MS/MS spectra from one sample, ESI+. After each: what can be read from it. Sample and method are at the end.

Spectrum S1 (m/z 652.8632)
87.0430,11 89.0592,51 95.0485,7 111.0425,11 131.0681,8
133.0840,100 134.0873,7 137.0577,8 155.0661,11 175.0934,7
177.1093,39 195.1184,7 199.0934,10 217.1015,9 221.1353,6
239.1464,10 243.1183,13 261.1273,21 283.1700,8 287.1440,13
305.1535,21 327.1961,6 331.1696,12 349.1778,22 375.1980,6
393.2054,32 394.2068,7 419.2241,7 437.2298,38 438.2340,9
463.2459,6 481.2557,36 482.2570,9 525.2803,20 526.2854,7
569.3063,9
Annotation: By mass alone: 89.0592 C4H9O2+, 87.0430 C4H7O2+. No confident formula. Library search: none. It comes off at 4.4 min.

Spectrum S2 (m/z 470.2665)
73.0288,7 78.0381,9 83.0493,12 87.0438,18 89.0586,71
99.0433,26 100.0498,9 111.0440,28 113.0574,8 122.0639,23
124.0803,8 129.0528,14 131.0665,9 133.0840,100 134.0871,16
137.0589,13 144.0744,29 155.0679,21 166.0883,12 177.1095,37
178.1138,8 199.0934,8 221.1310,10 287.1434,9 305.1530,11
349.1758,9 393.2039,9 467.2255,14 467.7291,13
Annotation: By mass alone: 89.0586 C4H9O2+, 87.0438 C4H7O2+, 73.0288 C3H5O2+. No confident formula. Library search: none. It comes off at 4.3 min.

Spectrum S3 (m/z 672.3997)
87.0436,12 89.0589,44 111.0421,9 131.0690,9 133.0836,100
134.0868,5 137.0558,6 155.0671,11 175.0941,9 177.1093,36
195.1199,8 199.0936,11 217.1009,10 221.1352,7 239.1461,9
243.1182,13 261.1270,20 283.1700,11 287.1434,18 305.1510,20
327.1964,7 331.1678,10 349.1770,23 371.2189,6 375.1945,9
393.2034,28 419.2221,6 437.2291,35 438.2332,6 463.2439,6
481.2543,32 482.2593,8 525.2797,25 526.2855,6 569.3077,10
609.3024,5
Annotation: By mass alone: 89.0589 C4H9O2+, 87.0436 C4H7O2+. No confident formula. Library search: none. It comes off at 4.4 min.

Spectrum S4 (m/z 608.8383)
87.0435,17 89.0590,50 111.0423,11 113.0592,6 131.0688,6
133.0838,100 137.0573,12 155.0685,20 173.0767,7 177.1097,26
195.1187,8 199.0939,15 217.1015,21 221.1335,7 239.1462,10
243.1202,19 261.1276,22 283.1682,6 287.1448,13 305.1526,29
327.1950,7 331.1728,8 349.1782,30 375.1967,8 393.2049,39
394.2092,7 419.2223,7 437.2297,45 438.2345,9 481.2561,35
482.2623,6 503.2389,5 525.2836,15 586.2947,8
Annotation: By mass alone: 89.0590 C4H9O2+, 87.0435 C4H7O2+. No confident formula. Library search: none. It comes off at 4.3 min.

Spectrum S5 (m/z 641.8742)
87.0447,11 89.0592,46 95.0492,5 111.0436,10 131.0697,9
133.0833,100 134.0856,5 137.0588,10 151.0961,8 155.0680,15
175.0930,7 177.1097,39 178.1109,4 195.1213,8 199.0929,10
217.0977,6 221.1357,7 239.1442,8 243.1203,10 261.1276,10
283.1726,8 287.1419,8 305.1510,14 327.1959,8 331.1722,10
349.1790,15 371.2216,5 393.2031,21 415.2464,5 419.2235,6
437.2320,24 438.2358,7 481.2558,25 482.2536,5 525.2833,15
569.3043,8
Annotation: By mass alone: 89.0592 C4H9O2+, 87.0447 C4H7O2+. No confident formula. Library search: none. It comes off at 4.4 min.

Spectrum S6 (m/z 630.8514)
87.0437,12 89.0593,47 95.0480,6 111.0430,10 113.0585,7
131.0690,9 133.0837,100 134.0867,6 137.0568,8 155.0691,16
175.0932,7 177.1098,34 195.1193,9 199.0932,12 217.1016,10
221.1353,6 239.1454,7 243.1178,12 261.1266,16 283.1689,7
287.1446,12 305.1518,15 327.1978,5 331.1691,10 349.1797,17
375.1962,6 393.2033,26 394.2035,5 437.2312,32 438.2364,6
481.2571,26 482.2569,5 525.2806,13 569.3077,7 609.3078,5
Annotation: By mass alone: 89.0593 C4H9O2+, 87.0437 C4H7O2+. No confident formula. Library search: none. It comes off at 4.4 min.

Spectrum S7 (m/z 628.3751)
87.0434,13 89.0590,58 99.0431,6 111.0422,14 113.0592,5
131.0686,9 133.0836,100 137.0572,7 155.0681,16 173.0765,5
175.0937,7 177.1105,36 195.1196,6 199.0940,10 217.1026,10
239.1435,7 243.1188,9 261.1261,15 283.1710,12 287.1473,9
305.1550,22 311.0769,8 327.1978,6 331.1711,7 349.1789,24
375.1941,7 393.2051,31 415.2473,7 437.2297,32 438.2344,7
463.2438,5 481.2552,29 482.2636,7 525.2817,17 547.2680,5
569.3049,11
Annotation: Losses from the precursor: C3H9N to 569.3049. By mass alone: 89.0590 C4H9O2+, 87.0434 C4H7O2+. No confident formula. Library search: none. It comes off at 4.4 min.

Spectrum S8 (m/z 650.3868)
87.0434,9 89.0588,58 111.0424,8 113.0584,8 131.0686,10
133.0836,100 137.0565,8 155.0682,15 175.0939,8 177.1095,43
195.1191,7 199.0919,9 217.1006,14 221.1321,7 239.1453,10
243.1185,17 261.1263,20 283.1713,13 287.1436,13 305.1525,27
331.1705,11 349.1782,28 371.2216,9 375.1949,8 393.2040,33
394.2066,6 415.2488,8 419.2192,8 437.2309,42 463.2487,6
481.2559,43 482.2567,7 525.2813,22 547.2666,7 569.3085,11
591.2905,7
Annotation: By mass alone: 89.0588 C4H9O2+, 87.0434 C4H7O2+. No confident formula. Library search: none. It comes off at 4.4 min.

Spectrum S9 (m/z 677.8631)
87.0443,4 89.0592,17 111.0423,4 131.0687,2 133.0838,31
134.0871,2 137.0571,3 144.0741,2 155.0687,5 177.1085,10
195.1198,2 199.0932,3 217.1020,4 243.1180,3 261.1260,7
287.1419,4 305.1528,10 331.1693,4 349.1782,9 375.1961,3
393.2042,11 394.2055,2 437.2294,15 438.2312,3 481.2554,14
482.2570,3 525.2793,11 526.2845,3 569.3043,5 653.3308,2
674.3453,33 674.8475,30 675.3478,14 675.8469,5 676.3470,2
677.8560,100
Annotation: By mass alone: 89.0592 C4H9O2+, 87.0443 C4H7O2+. No confident formula. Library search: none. It comes off at 4.4 min.

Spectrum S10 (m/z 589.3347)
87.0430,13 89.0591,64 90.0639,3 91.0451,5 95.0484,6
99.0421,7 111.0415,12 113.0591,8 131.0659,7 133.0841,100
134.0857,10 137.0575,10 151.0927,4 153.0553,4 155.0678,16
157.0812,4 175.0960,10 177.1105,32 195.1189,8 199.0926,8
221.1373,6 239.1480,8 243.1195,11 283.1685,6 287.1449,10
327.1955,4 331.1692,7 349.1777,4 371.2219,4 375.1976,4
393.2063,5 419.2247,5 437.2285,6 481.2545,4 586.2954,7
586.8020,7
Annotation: By mass alone: 89.0591 C4H9O2+, 87.0430 C4H7O2+. No confident formula. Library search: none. It comes off at 4.3 min.

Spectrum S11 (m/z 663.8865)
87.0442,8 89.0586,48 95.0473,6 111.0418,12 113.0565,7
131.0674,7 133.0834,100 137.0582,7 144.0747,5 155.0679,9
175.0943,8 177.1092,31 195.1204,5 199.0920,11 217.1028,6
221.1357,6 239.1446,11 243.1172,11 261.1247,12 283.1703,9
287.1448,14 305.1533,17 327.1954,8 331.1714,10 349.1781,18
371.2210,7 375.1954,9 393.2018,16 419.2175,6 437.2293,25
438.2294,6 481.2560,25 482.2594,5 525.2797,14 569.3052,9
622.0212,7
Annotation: By mass alone: 89.0586 C4H9O2+, 87.0442 C4H7O2+. No confident formula. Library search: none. It comes off at 4.4 min.

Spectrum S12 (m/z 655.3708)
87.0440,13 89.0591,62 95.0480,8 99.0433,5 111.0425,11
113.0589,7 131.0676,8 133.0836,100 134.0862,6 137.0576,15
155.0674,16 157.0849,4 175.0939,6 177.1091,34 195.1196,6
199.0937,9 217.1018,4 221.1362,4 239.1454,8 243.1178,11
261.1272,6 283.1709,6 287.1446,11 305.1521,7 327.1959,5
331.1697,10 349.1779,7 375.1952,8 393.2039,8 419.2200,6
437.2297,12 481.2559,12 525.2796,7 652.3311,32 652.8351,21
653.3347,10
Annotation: By mass alone: 89.0591 C4H9O2+, 87.0440 C4H7O2+. No confident formula. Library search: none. It comes off at 4.4 min.

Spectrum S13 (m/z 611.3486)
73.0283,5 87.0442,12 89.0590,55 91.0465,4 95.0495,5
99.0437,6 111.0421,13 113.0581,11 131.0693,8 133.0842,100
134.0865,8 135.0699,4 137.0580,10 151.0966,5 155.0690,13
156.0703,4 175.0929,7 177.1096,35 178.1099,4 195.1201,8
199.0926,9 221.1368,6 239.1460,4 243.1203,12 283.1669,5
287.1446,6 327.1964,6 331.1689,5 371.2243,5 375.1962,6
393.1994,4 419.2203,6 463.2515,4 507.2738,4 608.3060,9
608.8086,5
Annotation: By mass alone: 89.0590 C4H9O2+, 87.0442 C4H7O2+. No confident formula. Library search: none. It comes off at 4.4 min.

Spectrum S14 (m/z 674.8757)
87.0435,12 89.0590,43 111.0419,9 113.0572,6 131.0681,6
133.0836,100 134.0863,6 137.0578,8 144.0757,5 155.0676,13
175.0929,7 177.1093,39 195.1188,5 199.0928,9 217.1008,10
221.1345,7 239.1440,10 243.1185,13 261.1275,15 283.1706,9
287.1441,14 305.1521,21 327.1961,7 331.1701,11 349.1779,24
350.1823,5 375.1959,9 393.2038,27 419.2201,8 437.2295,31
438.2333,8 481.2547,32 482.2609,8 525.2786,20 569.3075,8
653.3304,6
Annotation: By mass alone: 89.0590 C4H9O2+, 87.0435 C4H7O2+. No confident formula. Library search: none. It comes off at 4.4 min.

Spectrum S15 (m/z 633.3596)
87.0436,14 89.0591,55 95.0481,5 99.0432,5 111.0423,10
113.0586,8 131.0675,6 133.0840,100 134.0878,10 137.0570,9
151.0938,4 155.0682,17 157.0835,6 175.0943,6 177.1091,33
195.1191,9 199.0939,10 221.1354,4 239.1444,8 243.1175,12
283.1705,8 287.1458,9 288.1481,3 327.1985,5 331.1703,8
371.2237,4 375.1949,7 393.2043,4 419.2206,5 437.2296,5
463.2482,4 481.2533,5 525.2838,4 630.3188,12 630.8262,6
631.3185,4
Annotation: By mass alone: 89.0591 C4H9O2+, 87.0436 C4H7O2+. No confident formula. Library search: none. It comes off at 4.4 min.

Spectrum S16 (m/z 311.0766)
92.0489,18[C6H6N+ from *c1ccc(N)cc1] 93.0546,2 108.0431,30[C6H6NO+] 109.0465,3 110.0587,2
120.0550,1 124.0482,1 125.0557,3 126.0638,1 127.0482,4
141.0510,4 154.0586,11 155.0665,8 156.0090,38 156.0745,100[C6H10N3O2+ from *Nc1cc(OC)nc(OC)n1]
157.0121,3 157.0768,6 158.0047,2 173.0559,7[C6H9N2O4+] 218.0198,8
230.0762,5 236.0299,1 245.0997,11 246.1035,1 311.0766,20[C12H15N4O4S+ (precursor)]
Annotation: [M+H]+ of C12H14N4O4S, probably Sulfadimethoxine, COc1cc(NS(=O)(=O)c2ccc(N)cc2)nc(OC)n1. This scan alone may not settle the call. It comes off at 4.4 min.
Candidates for C12H14N4O4S [M+H]+, with the chance of each: 0.73 Sulfadimethoxine, COc1cc(NS(=O)(=O)c2ccc(N)cc2)nc(OC)n1; 0.08 sulphamoprine, COc1cc(OC)nc(NS(=O)(=O)c2ccc(N)cc2)n1; 0.05 Sulfadoxine, COc1ncnc(NS(=O)(=O)c2ccc(N)cc2)c1OC; 0.14 none of these

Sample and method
Source given for the study: food metagenome
Mass spectrometer: maXis
Study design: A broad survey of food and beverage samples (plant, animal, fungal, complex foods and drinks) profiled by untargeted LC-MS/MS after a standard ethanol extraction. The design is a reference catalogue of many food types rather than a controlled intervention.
Sample metadata: setting: solid material, frozen; extract: ethanol-water (19:1); material: Pork_bacon_smoked_or_cured_cooked; method: C18 reverse phase UHPLC, ESI positive, Bruker maXis impact HD
Project: GFOP - Food - Beverage - Data set 1
